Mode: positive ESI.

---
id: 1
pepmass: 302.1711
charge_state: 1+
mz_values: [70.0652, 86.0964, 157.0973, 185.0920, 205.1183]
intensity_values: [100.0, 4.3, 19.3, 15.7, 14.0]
annotation: ["C4H8N+", "C5H12N+", "C7H13N2O2+", "C8H13N2O3+", "C8H17N2O4+ (C5H7NO lost)"]
[M+H]+ of C13H23N3O5; a weak lead is Ser-Pro-Val, CC(C)C(NC(=O)C1CCCN1C(=O)C(N)CO)C(=O)O or something close to it. Likely class: Carboxylic acids and derivatives. Retention 2.3 min.
Ranked candidates for C13H23N3O5 [M+H]+: Ser-Pro-Val, CC(C)C(NC(=O)C1CCCN1C(=O)C(N)CO)C(=O)O: 0.41 | other: 0.59

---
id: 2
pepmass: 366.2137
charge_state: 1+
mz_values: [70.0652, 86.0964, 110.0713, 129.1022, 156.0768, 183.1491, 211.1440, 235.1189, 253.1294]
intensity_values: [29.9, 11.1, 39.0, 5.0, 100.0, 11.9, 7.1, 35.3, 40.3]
annotation: ["C4H8N+", "C5H12N+", "C5H8N3+", "C6H13N2O+", "C6H10N3O2+", "C10H19N2O+", "C11H19N2O2+", "C11H15N4O2+", "C11H17N4O3+"]
[M+H]+ of C17H27N5O4; a weak lead is CC(C)CC(N)C(=O)N1CCCC1C(=O)NC(Cc1cnc[nH]1)C(=O)O or something close to it. Retention 2.3 min.
Ranked candidates for C17H27N5O4 [M+H]+: CC(C)CC(N)C(=O)N1CCCC1C(=O)NC(Cc1cnc[nH]1)C(=O)O: 0.45 | CCC(C)C(N)C(=O)N1CCCC1C(=O)NC(Cc1cnc[nH]1)C(=O)O: 0.06 | other: 0.49

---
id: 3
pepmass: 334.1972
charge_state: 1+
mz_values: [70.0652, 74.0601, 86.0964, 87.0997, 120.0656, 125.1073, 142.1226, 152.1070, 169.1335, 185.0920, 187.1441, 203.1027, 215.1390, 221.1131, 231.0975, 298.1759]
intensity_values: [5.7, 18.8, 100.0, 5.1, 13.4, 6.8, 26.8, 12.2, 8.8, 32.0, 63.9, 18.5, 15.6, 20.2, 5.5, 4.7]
annotation: ["C4H8N+", "C3H8NO+", "C5H12N+", null, "C4H10NO3+", "C7H13N2+", "C8H16NO+", "C9H14NO+", "C9H17N2O+", "C8H13N2O3+", "C9H19N2O2+", "C8H15N2O4+", "C10H19N2O3+", "C8H17N2O5+", "C9H15N2O5+", "C14H24N3O4+ (2 H2O lost)"]
[M+H]+ of C14H27N3O6; a weak lead is Thr-Thr-Ile, CCC(C)C(NC(=O)C(NC(=O)C(N)C(C)O)C(C)O)C(=O)O or something close to it. Likely class: Polypeptides. Retention 2.3 min.

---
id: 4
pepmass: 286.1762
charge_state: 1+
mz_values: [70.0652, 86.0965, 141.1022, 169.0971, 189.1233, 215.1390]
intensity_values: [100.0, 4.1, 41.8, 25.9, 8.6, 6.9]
annotation: ["C4H8N+", "C5H12N+", "C7H13N2O+", "C8H13N2O2+", "C8H17N2O3+ (C5H7NO lost)", "C10H19N2O3+ (C3H5NO lost)"]
[M+H]+ of C13H23N3O4; a weak lead is Ala-Pro-Val, CC(N)C(=O)N1CCCC1C(=O)NC(C(=O)O)C(C)C or something close to it. Likely class: Carboxylic acids and derivatives. Retention 2.3 min.
Ranked candidates for C13H23N3O4 [M+H]+: Ala-Pro-Val, CC(N)C(=O)N1CCCC1C(=O)NC(C(=O)O)C(C)C: 0.65 | other: 0.35

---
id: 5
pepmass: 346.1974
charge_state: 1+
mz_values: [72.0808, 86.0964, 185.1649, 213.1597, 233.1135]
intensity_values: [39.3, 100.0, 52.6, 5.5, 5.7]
annotation: ["C4H10N+", "C5H12N+", "C10H21N2O+", "C11H21N2O2+", "C9H17N2O5+"]
Likely formula C15H27N3O6 ([M+H]+, ion C15H28N3O6+). Likely class: Polypeptides. Retention 2.3 min.
Ranked candidates for C15H27N3O6 [M+H]+: Val-Leu-Asp, CC(C)CC(NC(=O)C(N)C(C)C)C(=O)NC(CC(=O)O)C(=O)O: 0.11 | Val-Ile-Asp, CCC(C)C(NC(=O)C(N)C(C)C)C(=O)NC(CC(=O)O)C(=O)O: 0.05 | Leu-Val-Asp, CC(C)CC(N)C(=O)NC(C(=O)NC(CC(=O)O)C(=O)O)C(C)C: 0.03 | other: 0.81

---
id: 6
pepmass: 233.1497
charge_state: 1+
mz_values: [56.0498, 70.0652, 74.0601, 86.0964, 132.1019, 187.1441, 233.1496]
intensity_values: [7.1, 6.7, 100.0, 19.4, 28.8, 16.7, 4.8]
annotation: ["C3H6N+", "C4H8N+", "C3H8NO+", "C5H12N+", "C6H14NO2+", "C9H19N2O2+ (CH2O2 lost)", "C10H21N2O4+ (precursor)"]
Likely formula C10H20N2O4 ([M+H]+, ion C10H21N2O4+). Retention 2.3 min.
Ranked candidates for C10H20N2O4 [M+H]+: Threonylleucine, CC(C)CC(NC(=O)C(N)C(C)O)C(=O)O: 0.30 | Thr-Ile, CCC(C)C(NC(=O)C(N)C(C)O)C(=O)O: 0.10 | other: 0.60

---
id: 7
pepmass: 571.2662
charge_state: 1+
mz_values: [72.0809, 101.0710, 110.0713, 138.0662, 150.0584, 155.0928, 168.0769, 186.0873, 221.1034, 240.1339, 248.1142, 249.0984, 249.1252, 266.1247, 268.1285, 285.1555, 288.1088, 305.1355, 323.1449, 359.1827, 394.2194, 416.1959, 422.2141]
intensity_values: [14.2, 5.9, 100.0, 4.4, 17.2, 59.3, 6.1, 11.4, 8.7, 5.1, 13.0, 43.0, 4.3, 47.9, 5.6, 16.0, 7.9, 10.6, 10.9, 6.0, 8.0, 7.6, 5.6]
annotation: ["C4H10N+", "C4H9N2O+", "C5H8N3+", "C6H8N3O+", "C5H12NO2S+", "C6H11N4O+", "C7H10N3O2+", "C7H12N3O3+", "C10H13N4O2+", "C11H18N3O3+", "C11H14N5O2+", "C11H13N4O3+", null, "C11H16N5O3+", null, "C12H21N4O4+", null, null, null, null, "C17H28N7O4+", "C17H30N5O5S+", "C18H28N7O5+"]
[M+H]+ of C23H38N8O7S; a weak lead is CSCCC(NC(=O)C(NC(=O)CNC(=O)C(CCC(N)=O)NC(=O)C(N)Cc1cnc[nH]1)C(C)C)C(=O)O or something close to it. Likely class: Polypeptides. Retention 2.3 min.
Ranked candidates for C23H38N8O7S [M+H]+: CSCCC(NC(=O)C(NC(=O)CNC(=O)C(CCC(N)=O)NC(=O)C(N)Cc1cnc[nH]1)C(C)C)C(=O)O: 0.60 | other: 0.40

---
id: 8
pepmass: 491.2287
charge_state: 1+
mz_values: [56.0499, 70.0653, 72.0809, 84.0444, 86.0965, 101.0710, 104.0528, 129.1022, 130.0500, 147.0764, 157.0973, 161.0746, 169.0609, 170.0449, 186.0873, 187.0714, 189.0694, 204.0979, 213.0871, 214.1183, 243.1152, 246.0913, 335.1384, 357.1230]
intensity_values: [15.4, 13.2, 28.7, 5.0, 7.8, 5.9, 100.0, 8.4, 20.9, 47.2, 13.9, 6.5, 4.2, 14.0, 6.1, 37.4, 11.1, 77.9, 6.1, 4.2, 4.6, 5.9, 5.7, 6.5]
annotation: ["C3H6N+", "C4H8N+", "C4H10N+", "C4H6NO+", "C5H12N+", "C4H9N2O+", "C4H10NS+", "C6H13N2O+", "C5H8NO3+", "C5H11N2O3+", "C7H13N2O2+", "C6H13N2OS+", "C7H9N2O3+", "C7H8NO4+", "C7H12N3O3+", "C7H11N2O4+", null, "C7H14N3O4+", "C9H13N2O4+", "C9H16N3O3+", "C11H19N2O2S+", null, "C12H23N4O5S+", "C14H21N4O5S+"]
Likely formula C19H34N6O7S ([M+H]+, ion C19H35N6O7S+). Likely class: Polypeptides. Retention 2.4 min.
Ranked candidates for C19H34N6O7S [M+H]+: CSCCC(NC(=O)CNC(=O)C(N)C(C)C)C(=O)NCC(=O)NC(CCC(N)=O)C(=O)O: 0.12 | CSCCC(NC(=O)C(NC(=O)CN)C(C)C)C(=O)NCC(=O)NC(CCC(N)=O)C(=O)O (in silico): 0.07 | other: 0.81

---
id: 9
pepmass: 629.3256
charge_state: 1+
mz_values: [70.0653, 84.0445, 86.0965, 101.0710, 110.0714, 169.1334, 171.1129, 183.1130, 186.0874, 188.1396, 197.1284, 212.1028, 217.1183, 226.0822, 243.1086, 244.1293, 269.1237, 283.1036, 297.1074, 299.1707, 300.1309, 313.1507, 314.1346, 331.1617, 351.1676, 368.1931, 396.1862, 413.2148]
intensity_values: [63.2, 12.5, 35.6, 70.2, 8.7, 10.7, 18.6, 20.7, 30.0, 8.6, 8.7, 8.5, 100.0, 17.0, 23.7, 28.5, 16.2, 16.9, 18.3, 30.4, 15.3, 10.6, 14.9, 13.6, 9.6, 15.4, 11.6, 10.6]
Formula candidates: C26H45N8O10+ (100% of fragment height). Small ions: 171.1129 C8H15N2O2+, 169.1334 C9H17N2O+, 110.0714 C5H8N3+, 101.0710 C4H9N2O+, 86.0965 C5H12N+, 84.0445 C4H6NO+, 70.0653 C4H8N+. Retention 2.4 min.

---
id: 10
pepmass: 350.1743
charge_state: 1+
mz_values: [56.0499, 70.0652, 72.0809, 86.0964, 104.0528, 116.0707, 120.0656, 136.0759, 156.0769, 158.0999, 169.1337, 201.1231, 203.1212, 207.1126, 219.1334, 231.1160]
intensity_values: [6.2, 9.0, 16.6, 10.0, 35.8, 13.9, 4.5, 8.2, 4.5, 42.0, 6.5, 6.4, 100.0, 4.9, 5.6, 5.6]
annotation: ["C3H6N+", "C4H8N+", "C4H10N+", "C5H12N+", "C4H10NS+", "C5H10NO2+", "C4H10NO3+", "C8H10NO+", "C6H10N3O2+", "C8H16NS+", "C9H17N2O+", "C9H17N2O3+", "C9H19N2OS+", "C11H15N2O2+", "C9H19N2O4+", "C10H19N2O2S+"]
Likely formula C14H27N3O5S ([M+H]+, ion C14H28N3O5S+). A better scan would help confirm this. Retention 2.4 min.
Ranked candidates for C14H27N3O5S [M+H]+: Met-Val-Thr, CSCCC(N)C(=O)NC(C(=O)NC(C(=O)O)C(C)O)C(C)C: 0.07 | Met-Ile-Ser, CCC(C)C(NC(=O)C(N)CCSC)C(=O)NC(CO)C(=O)O: 0.03 | other: 0.90

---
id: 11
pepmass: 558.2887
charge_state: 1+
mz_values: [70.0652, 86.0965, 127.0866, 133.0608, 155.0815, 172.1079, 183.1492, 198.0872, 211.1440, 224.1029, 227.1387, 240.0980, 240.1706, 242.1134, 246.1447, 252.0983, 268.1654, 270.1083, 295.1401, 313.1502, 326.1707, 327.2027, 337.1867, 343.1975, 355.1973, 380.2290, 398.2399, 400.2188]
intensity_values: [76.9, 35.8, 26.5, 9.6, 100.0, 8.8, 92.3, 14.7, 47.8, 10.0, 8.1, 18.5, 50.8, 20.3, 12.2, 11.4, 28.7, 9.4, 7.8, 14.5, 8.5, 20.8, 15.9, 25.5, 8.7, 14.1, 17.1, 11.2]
annotation: ["C4H8N+", "C5H12N+", "C6H11N2O+", "C4H9N2O3+", "C7H11N2O2+", "C7H14N3O2+", "C10H19N2O+", "C8H12N3O3+", "C11H19N2O2+", "C10H14N3O3+", "C11H19N2O3+", "C10H14N3O4+", "C12H22N3O2+", "C10H16N3O4+", "C10H20N3O4+", null, "C13H22N3O3+", "C11H16N3O5+", "C13H19N4O4+", null, "C15H24N3O5+", "C15H27N4O4+", "C16H25N4O4+", "C15H27N4O5+", null, null, "C18H32N5O5+", "C17H30N5O6+"]
Tentative composition C23H40N7O9+. The call may need more than this one scan. Retention 2.4 min.

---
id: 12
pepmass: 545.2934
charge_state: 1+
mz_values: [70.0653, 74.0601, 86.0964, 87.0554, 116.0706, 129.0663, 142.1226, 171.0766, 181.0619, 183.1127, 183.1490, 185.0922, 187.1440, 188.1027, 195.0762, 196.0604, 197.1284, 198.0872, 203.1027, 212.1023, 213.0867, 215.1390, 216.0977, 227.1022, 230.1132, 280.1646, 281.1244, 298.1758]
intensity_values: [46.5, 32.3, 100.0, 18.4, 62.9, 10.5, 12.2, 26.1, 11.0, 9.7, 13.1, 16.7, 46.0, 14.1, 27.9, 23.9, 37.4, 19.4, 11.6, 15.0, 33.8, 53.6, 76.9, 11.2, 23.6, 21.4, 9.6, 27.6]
annotation: ["C4H8N+", "C3H8NO+", "C5H12N+", "C3H7N2O+", "C5H10NO2+", "C5H9N2O2+", "C8H16NO+", "C7H11N2O3+", null, "C9H15N2O2+", "C10H19N2O+", "C8H13N2O3+", "C9H19N2O2+", "C7H14N3O3+", "C9H11N2O3+", "C9H10NO4+", "C10H17N2O2+", "C8H12N3O3+", "C8H15N2O4+", "C9H14N3O3+", "C9H13N2O4+", "C10H19N2O3+", "C8H14N3O4+", "C10H15N2O4+", "C9H16N3O4+", null, "C12H17N4O4+", "C14H24N3O4+"]
Tentative composition C23H41N6O9+. Retention 2.4 min.
Ranked candidates for C23H40N6O9 [M+H]+: CCC(C)C(N)C(=O)NC(C(=O)NC(C(=O)NC(CC(N)=O)C(=O)N1CCCC1C(=O)O)C(C)O)C(C)O: 0.21 | other: 0.79

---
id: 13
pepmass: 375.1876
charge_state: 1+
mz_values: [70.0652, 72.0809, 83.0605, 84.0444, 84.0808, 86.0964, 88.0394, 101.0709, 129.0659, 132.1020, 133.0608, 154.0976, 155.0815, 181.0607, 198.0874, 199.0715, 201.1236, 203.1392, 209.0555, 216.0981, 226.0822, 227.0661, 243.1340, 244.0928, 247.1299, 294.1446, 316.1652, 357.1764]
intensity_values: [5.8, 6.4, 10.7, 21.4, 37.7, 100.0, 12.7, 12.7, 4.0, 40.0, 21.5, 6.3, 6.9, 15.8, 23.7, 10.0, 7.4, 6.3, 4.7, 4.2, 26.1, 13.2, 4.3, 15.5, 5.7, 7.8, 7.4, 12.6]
annotation: ["C4H8N+", "C4H10N+", "C4H7N2+", "C4H6NO+", "C5H10N+", "C5H12N+", "C3H6NO2+", "C4H9N2O+", "C5H9N2O2+", "C6H14NO2+", "C4H9N2O3+", "C7H12N3O+", "C7H11N2O2+", "C8H9N2O3+", "C8H12N3O3+", "C8H11N2O4+", "C9H17N2O3+", "C9H19N2O3+", null, "C8H14N3O4+", "C9H12N3O4+", "C9H11N2O5+", "C11H19N2O4+", "C9H14N3O5+", null, "C14H20N3O4+ (CH7NO3 lost)", null, "C15H25N4O6+ (H2O lost)"]
[M+H]+ of C15H26N4O7; a weak lead is Gln-Asp-Ile, CCC(C)C(NC(=O)C(CC(=O)O)NC(=O)C(N)CCC(N)=O)C(=O)O or something close to it. Retention 2.4 min.

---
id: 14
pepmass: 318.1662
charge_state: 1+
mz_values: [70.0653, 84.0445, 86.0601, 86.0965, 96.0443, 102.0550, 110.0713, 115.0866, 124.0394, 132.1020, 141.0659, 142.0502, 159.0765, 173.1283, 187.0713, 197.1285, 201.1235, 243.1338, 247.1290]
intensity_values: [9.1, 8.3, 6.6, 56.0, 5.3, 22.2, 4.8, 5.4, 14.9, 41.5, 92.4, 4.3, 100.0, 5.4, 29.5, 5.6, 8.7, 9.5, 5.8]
annotation: ["C4H8N+", "C4H6NO+", "C4H8NO+", "C5H12N+", "C5H6NO+", "C4H8NO2+", "C5H8N3+", "C5H11N2O+", "C6H6NO2+", "C6H14NO2+", "C6H9N2O2+", "C6H8NO3+", "C6H11N2O3+", "C8H17N2O2+", "C7H11N2O4+", "C10H17N2O2+", "C9H17N2O3+", "C11H19N2O4+ (C2H5NO2 lost)", "C10H19N2O5+ (C3H5NO lost)"]
[M+H]+ of C13H23N3O6; a weak lead is Gly-Glu-Leu, CC(C)CC(NC(=O)C(CCC(=O)O)NC(=O)CN)C(=O)O or something close to it. Likely class: Carboxylic acids and derivatives. Retention 2.5 min.
Ranked candidates for C13H23N3O6 [M+H]+: Gly-Glu-Leu, CC(C)CC(NC(=O)C(CCC(=O)O)NC(=O)CN)C(=O)O: 0.33 | Gly-Glu-Ile, CCC(C)C(NC(=O)C(CCC(=O)O)NC(=O)CN)C(=O)O: 0.09 | other: 0.58

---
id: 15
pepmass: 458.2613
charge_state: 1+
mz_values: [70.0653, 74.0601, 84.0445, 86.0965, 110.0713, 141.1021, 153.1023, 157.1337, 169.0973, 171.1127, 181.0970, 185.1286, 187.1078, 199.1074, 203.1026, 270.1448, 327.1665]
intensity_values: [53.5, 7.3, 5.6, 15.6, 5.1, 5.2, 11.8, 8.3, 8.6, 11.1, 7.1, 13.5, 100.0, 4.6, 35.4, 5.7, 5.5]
annotation: ["C4H8N+", "C3H8NO+", "C4H6NO+", "C5H12N+", "C5H8N3+", "C7H13N2O+", "C8H13N2O+", "C8H17N2O+", "C8H13N2O2+", "C8H15N2O2+", "C9H13N2O2+", "C9H17N2O2+", "C8H15N2O3+", "C9H15N2O3+", "C8H15N2O4+", "C12H20N3O4+", "C14H23N4O5+"]
Likely formula C20H35N5O7 ([M+H]+, ion C20H36N5O7+). Likely class: Polypeptides. A better scan would help confirm this. Retention 2.5 min.

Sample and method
Species named by the depositors: Mammalia
Instrument: Q Exactive
Sample metadata: material: in vitro digested food; extract: 50% methanol; method: LC-MS/MS, Q Exactive, DDA
Data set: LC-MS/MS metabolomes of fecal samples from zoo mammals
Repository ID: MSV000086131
